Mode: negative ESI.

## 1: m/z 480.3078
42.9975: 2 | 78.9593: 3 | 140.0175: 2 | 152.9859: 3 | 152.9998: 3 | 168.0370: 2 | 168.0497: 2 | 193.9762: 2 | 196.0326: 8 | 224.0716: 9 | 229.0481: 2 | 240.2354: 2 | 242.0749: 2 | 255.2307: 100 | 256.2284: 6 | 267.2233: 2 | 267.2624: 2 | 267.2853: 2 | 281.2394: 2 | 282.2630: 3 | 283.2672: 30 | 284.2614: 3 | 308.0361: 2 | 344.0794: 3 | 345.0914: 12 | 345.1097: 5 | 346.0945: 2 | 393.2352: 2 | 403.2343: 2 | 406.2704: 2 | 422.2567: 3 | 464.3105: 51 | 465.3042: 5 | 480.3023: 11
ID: Best ion formula, uncertain: C23H47NO7P-. Possibly formed in the source. (p = 0.75). Elutes at 181 s.
Peak formulas, by exact mass: 256.2284 = C15H30NO2- | 255.2307 = C16H31O2-

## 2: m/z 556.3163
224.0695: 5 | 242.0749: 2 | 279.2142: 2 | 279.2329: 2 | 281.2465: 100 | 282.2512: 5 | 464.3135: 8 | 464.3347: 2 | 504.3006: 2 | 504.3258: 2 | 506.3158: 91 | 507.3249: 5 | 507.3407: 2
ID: Tentatively the lipid LPC 18:1 (C26H52NO7P, [M+Cl]-). (p = 0.56). Elutes at 181 s.
Peak formulas, by exact mass: 281.2465 = C18H33O2-

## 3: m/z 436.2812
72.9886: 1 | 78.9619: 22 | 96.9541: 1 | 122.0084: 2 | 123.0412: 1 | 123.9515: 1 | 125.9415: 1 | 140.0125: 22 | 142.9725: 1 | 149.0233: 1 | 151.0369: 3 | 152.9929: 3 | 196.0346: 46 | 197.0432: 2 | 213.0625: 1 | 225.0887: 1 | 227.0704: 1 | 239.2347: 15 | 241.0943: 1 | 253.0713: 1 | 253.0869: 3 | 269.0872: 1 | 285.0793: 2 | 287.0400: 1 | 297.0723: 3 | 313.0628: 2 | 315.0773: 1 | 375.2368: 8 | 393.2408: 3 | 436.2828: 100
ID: Best ion formula, uncertain: C21H43NO6P-. This scan alone may not settle the call. Elutes at 184 s.

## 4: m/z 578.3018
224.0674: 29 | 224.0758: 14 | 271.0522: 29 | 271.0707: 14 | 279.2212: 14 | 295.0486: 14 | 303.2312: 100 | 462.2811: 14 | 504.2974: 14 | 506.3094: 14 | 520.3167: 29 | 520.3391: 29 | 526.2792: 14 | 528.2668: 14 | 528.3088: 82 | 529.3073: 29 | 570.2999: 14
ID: Best ion formula, uncertain: C28H50ClNO7P-. Likely class: Glycerophospholipids. This scan alone may not settle the call. (p = 0.77). Elutes at 185 s.
Peak formulas, by exact mass: 528.2668 = C27H44ClNO5P- (loss of CH6O2) | 303.2312 = C20H31O2- | 295.0486 = C11H17ClO5P-

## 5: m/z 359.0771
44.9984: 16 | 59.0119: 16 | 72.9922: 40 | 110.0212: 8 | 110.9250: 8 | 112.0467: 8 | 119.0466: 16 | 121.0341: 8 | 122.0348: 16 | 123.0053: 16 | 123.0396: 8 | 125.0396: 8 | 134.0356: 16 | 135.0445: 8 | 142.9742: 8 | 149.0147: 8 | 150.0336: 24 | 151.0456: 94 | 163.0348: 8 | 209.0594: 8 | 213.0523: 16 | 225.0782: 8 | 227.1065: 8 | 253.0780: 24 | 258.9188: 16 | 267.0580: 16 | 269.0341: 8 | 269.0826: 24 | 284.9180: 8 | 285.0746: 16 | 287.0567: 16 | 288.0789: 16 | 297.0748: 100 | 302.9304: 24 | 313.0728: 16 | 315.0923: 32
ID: Composition C18H15O8-; not identified further. Elutes at 182 s.

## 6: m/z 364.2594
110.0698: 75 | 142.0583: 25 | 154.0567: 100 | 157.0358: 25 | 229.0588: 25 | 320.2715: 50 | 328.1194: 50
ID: Best ion formula, uncertain: C20H34N3O3-. Much of the strong signal is not assigned to this ion. Elutes at 183 s.

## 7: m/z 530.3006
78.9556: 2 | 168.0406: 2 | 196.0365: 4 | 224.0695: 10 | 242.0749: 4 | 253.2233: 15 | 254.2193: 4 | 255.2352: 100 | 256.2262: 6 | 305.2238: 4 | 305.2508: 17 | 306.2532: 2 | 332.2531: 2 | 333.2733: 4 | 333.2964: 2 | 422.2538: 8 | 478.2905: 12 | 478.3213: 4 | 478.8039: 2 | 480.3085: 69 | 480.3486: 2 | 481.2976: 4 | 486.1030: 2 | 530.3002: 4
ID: Composition C24H50ClNO7P-; not identified further. Elutes at 184 s.

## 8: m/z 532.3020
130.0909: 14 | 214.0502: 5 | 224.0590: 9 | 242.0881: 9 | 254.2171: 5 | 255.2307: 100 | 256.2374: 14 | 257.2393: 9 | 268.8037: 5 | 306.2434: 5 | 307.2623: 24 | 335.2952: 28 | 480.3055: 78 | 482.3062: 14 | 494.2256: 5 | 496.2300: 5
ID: Formula candidates: C26H47NO8P- (score 0.40, explains 84%). Elutes at 183 s.

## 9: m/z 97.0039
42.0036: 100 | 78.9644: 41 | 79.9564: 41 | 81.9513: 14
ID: Reads as inorganic or metal-containing ion. (p = 0.80). Elutes at 179 s.

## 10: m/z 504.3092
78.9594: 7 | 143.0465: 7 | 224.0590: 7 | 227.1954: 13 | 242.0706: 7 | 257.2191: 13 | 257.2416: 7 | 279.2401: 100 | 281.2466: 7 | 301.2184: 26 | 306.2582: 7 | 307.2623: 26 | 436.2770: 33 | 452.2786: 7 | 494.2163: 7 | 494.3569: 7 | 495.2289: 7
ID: Best ion formula, uncertain: C25H47NO7P-. This scan alone may not settle the call. Elutes at 188 s.

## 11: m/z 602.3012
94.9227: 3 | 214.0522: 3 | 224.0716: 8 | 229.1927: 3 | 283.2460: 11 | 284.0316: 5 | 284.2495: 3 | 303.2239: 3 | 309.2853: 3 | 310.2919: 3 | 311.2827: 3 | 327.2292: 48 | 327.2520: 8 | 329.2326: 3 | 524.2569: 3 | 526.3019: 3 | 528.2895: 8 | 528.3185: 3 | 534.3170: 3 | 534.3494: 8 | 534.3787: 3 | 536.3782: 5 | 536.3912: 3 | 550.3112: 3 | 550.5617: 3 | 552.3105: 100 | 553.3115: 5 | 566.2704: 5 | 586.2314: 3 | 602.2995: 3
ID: Best ion formula, uncertain: C30H50ClNO7P-. Elutes at 184 s.

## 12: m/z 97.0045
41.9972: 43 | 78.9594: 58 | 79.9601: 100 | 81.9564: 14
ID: Reads as inorganic or metal-containing ion. (p = 0.80). Elutes at 183 s.

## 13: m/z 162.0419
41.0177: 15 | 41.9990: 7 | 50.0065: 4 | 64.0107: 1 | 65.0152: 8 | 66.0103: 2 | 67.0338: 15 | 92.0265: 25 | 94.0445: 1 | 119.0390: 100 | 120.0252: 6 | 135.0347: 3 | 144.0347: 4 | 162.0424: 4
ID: Best ion formula, uncertain: C6H4N5O-. This ion alone may not settle the call. Much of the strong signal is not assigned to this ion. Elutes at 184 s.

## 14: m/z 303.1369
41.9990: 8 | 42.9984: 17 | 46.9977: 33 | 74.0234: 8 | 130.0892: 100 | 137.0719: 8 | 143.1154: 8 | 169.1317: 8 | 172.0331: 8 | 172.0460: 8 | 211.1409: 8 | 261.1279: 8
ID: Composition C13H23N2O4S-; not identified further. This scan alone may not settle the call. Much of the strong signal is not assigned to this ion. Elutes at 185 s.

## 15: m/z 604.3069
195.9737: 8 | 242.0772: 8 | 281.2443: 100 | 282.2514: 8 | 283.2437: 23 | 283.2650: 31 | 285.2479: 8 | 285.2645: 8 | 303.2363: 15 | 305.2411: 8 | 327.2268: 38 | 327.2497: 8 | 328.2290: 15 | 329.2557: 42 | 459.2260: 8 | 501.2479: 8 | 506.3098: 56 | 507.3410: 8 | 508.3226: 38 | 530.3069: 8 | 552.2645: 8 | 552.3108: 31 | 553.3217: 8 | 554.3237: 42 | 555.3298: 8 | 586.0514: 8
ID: Best ion formula, uncertain: C30H50ClNO7P-. The selected precursor is its M+2 isotope peak. (p = 0.55). Elutes at 179 s.

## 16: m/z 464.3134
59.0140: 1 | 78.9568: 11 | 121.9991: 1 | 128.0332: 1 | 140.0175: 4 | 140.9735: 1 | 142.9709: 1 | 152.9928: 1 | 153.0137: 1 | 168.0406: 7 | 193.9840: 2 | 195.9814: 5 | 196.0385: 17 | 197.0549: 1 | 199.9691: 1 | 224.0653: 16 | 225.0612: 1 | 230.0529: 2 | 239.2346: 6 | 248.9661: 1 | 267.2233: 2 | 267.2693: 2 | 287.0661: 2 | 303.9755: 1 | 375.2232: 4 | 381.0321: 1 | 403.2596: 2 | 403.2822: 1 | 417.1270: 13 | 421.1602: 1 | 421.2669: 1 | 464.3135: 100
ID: Best ion formula, uncertain: C23H47NO6P-. Elutes at 181 s.

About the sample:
Source: Homo sapiens
MS platform: ABI Sciex 6600 TripleTOF
Preparation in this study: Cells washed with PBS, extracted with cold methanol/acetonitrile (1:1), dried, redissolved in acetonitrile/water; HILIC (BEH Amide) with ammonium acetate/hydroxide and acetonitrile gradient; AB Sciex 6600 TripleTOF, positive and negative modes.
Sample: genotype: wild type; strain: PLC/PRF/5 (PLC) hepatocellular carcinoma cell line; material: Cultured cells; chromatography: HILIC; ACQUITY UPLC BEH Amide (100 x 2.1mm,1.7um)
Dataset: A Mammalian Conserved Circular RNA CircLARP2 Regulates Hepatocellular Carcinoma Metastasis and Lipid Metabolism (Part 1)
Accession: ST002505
